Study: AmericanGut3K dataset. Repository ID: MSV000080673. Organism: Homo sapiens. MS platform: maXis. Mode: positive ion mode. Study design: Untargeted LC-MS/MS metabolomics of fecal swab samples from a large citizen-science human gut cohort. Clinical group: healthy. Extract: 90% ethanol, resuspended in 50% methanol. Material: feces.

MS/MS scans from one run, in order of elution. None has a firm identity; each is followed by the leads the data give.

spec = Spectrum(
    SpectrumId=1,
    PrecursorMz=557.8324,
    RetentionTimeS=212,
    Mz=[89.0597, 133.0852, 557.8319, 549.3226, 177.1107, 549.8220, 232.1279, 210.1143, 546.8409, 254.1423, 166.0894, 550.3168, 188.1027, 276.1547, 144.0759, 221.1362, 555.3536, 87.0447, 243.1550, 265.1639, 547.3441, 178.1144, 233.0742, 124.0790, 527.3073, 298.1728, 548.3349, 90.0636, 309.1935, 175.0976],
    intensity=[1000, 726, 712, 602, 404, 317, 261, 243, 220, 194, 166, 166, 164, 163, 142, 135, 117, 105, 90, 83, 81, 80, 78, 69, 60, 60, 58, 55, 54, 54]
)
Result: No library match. Formula: undetermined. Fragments with one fitting formula: 89.0597 C4H9O2+, 87.0447 C4H7O2+.

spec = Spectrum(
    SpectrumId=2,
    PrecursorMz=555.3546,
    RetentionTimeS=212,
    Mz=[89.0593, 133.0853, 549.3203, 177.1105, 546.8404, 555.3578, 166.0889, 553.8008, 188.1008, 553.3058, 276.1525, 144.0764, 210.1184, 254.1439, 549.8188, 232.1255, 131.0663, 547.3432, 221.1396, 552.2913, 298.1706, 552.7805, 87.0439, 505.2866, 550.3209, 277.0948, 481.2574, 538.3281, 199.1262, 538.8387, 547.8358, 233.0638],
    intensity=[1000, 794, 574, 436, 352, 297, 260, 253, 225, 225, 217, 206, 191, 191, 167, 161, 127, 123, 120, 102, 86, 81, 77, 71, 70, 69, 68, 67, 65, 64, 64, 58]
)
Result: Ion formula probably C30H51O9+. This scan alone may not settle the call.

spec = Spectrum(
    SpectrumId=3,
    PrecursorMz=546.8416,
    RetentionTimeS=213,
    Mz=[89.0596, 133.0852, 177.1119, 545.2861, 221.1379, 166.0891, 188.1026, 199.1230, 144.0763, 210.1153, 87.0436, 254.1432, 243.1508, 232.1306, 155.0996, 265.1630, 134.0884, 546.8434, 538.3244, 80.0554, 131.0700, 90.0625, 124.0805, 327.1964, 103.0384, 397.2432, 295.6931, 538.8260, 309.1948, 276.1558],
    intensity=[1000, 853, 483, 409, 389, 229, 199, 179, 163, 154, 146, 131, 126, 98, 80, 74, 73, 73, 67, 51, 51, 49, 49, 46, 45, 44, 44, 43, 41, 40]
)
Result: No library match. Formula: undetermined. Fragments with one fitting formula: 89.0596 C4H9O2+, 87.0436 C4H7O2+.

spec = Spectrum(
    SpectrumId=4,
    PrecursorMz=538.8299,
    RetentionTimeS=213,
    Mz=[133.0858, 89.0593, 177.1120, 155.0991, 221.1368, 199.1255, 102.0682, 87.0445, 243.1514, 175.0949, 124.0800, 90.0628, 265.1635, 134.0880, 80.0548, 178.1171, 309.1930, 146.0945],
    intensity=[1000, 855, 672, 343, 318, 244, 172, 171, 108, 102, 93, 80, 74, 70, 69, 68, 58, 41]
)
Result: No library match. Formula: undetermined. Fragments with one fitting formula: 133.0858 C6H13O3+, 89.0593 C4H9O2+, 87.0445 C4H7O2+.

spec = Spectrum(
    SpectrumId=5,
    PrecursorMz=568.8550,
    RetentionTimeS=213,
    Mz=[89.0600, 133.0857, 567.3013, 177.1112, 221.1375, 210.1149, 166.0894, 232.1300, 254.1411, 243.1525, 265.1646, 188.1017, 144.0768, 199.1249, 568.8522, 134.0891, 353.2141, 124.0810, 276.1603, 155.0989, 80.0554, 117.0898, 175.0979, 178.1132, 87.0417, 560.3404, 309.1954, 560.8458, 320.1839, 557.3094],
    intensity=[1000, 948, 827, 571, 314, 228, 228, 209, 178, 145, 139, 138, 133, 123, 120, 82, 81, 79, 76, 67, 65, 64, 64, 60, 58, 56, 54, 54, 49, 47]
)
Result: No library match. Formula: undetermined. Fragments with one fitting formula: 133.0857 C6H13O3+, 89.0600 C4H9O2+.

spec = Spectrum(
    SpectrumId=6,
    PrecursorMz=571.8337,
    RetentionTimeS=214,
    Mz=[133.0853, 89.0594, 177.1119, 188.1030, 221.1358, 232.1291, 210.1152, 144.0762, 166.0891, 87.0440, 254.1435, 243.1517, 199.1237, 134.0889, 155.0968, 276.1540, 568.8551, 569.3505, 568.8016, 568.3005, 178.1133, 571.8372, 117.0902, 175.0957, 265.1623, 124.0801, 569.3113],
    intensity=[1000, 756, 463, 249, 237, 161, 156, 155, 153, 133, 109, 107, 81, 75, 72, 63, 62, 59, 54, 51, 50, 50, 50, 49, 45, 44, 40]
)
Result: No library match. Formula: undetermined. Fragments with one fitting formula: 89.0594 C4H9O2+, 87.0440 C4H7O2+.

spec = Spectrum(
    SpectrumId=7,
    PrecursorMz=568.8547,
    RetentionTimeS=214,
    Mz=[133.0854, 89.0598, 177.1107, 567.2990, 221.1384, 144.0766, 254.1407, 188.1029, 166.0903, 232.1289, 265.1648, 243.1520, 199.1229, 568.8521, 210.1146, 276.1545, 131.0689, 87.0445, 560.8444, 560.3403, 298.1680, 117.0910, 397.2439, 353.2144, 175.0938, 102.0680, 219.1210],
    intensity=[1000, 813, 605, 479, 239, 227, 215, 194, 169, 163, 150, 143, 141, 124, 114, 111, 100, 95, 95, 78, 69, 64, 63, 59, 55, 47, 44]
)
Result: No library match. Formula: undetermined. Fragments with one fitting formula: 117.0910 C6H13O2+, 89.0598 C4H9O2+, 87.0445 C4H7O2+.

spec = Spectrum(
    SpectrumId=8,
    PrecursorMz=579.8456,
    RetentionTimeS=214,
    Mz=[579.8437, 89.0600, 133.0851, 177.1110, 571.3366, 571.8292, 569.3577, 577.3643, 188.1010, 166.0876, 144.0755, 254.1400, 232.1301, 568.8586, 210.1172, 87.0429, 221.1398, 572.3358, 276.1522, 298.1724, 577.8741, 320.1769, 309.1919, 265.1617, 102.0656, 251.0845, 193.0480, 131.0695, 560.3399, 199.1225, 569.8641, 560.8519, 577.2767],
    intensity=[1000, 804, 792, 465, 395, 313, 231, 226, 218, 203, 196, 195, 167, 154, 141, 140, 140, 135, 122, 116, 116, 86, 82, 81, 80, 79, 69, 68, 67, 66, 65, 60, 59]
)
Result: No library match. Formula: undetermined. Fragments with one fitting formula: 144.0755 C5H10N3O2+, 89.0600 C4H9O2+, 87.0429 C4H7O2+.

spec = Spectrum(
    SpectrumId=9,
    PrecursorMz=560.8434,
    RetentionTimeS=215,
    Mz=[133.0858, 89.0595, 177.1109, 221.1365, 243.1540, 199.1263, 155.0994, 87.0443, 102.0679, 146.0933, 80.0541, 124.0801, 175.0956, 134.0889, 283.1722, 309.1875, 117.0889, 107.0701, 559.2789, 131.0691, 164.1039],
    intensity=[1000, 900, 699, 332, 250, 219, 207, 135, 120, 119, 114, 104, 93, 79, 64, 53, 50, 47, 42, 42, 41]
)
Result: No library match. Formula: undetermined. Fragments with one fitting formula: 133.0858 C6H13O3+, 89.0595 C4H9O2+, 87.0443 C4H7O2+.

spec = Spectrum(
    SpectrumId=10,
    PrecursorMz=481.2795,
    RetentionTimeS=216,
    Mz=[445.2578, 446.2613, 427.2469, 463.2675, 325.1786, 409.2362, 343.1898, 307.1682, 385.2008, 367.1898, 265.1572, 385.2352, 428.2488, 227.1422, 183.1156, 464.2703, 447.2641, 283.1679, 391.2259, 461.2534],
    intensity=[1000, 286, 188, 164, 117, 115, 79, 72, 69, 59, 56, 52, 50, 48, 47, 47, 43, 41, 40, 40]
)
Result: Ion formula probably C26H41O8+.
Annotated peaks: 183.1156: C14H15+; 227.1422: C16H19O+; 367.1898: C23H27O4+; 385.2008: C23H29O5+ loss of C3H12O3; 385.2352: C24H33O4+ loss of C2H8O4; 391.2259: C26H31O3+ loss of H10O5; 409.2362: C26H33O4+ loss of H8O4; 427.2469: C26H35O5+ loss of 3 H2O; 445.2578: C26H37O6+ loss of 2 H2O; 463.2675: C26H39O7+ loss of H2O

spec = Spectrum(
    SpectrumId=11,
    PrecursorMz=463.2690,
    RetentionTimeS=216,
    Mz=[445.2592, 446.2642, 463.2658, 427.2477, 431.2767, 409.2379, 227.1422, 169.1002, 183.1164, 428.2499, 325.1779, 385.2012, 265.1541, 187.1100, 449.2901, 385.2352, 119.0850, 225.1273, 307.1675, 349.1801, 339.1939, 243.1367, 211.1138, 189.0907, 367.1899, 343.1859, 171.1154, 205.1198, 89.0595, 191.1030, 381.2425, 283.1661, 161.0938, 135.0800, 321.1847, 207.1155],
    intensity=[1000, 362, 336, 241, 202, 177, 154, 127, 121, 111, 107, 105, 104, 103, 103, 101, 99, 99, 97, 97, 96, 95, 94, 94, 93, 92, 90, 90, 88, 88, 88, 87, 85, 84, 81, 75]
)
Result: Ion formula probably C26H39O7+.
Annotated peaks: 119.0850: C9H11+; 135.0800: C9H11O+; 169.1002: C13H13+; 171.1154: C13H15+; 183.1164: C14H15+; 187.1100: C13H15O+; 189.0907: C12H13O2+; 207.1155: C16H15+; 225.1273: C16H17O+; 227.1422: C16H19O+; 243.1367: C16H19O2+; 283.1661: C19H23O2+; 349.1801: C23H25O3+; 367.1899: C23H27O4+ loss of C3H12O3; 381.2425: C25H33O3+ loss of CH6O4; 385.2012: C23H29O5+ loss of C3H10O2; 385.2352: C24H33O4+ loss of C2H6O3; 409.2379: C26H33O4+ loss of 3 H2O; 427.2477: C26H35O5+ loss of 2 H2O; 445.2592: C26H37O6+ loss of H2O; 463.2658: precursor

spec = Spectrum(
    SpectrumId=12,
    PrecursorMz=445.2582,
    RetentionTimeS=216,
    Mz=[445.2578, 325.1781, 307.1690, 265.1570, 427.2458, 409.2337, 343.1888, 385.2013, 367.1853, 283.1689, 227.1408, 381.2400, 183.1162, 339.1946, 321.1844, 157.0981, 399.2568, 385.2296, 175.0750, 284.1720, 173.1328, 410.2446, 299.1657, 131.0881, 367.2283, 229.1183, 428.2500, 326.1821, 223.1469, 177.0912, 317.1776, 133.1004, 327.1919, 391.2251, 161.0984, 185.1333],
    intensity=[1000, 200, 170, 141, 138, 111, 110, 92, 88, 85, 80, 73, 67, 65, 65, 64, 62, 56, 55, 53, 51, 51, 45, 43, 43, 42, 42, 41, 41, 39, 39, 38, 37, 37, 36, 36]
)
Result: Ion formula probably C26H37O6+.
Annotated peaks: 133.1004: C10H13+; 173.1328: C13H17+; 175.0750: C11H11O2+; 177.0912: C11H13O2+; 183.1162: C14H15+; 223.1469: C17H19+; 227.1408: C16H19O+; 265.1570: C19H21O+; 283.1689: C19H23O2+; 325.1781: C21H25O3+; 327.1919: C21H27O3+; 339.1946: C22H27O3+; 343.1888: C21H27O4+; 381.2400: C25H33O3+ loss of CH2O2 + H2O; 385.2013: C23H29O5+ loss of C3H8O; 391.2251: C26H31O3+ loss of 3 H2O; 409.2337: C26H33O4+ loss of 2 H2O; 410.2446: C26H34O4+•; 427.2458: C26H35O5+ loss of H2O; 445.2578: precursor

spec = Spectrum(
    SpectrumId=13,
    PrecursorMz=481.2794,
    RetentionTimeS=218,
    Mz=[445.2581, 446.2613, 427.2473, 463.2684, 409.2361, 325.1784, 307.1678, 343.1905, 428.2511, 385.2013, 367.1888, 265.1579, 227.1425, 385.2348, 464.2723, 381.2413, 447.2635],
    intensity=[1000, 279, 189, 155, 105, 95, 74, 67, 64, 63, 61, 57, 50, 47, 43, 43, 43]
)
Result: Ion formula probably C26H41O8+.
Annotated peaks: 227.1425: C16H19O+; 367.1888: C23H27O4+; 381.2413: C25H33O3+; 385.2013: C23H29O5+ loss of C3H12O3; 385.2348: C24H33O4+ loss of C2H8O4; 409.2361: C26H33O4+ loss of H8O4; 427.2473: C26H35O5+ loss of 3 H2O; 445.2581: C26H37O6+ loss of 2 H2O; 463.2684: C26H39O7+ loss of H2O

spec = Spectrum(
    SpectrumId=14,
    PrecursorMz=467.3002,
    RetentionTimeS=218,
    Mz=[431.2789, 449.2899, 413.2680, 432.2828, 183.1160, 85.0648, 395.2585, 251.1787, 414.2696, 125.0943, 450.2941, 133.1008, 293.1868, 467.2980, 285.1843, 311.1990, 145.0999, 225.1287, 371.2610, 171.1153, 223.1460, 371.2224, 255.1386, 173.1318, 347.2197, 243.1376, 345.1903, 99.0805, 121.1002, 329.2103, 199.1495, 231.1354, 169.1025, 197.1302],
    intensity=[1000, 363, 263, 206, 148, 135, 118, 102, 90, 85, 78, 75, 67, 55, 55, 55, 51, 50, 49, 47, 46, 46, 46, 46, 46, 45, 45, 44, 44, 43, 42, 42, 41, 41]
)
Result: Likely formula C26H42O7 ([M+H]+, ion C26H43O7+).
Annotated peaks: 85.0648: C5H9O+; 99.0805: C6H11O+; 121.1002: C9H13+; 133.1008: C10H13+; 145.0999: C11H13+; 171.1153: C13H15+; 173.1318: C13H17+; 183.1160: C14H15+; 223.1460: C17H19+; 243.1376: C16H19O2+; 251.1787: C19H23+; 345.1903: C17H29O7+; 347.2197: C21H31O4+; 371.2224: C23H31O4+ loss of C3H12O3; 395.2585: C26H35O3+ loss of H8O4; 413.2680: C26H37O4+ loss of 3 H2O; 431.2789: C26H39O5+ loss of 2 H2O; 449.2899: C26H41O6+ loss of H2O; 467.2980: precursor

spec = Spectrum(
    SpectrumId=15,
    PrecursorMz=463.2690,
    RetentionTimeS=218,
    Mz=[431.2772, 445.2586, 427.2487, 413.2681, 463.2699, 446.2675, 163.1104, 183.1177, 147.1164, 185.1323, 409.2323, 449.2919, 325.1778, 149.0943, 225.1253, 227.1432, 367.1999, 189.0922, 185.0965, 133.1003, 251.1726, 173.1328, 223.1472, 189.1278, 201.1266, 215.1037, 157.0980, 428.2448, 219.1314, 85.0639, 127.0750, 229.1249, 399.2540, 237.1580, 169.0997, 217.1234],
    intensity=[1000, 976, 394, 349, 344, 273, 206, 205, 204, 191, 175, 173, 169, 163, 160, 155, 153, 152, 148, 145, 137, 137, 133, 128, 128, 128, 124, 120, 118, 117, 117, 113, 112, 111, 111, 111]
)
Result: Ion formula probably C26H39O7+.

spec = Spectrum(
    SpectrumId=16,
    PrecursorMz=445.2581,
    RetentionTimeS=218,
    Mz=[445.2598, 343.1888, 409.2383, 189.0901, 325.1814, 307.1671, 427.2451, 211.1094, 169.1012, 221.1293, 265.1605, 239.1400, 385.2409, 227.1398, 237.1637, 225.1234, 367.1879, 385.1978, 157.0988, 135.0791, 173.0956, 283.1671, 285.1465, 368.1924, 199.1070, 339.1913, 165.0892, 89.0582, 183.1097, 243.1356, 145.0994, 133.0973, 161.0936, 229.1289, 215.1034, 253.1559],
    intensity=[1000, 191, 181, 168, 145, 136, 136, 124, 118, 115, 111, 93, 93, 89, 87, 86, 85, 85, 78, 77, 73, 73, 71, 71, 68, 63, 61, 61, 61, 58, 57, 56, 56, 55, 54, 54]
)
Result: Ion formula probably C26H37O6+.
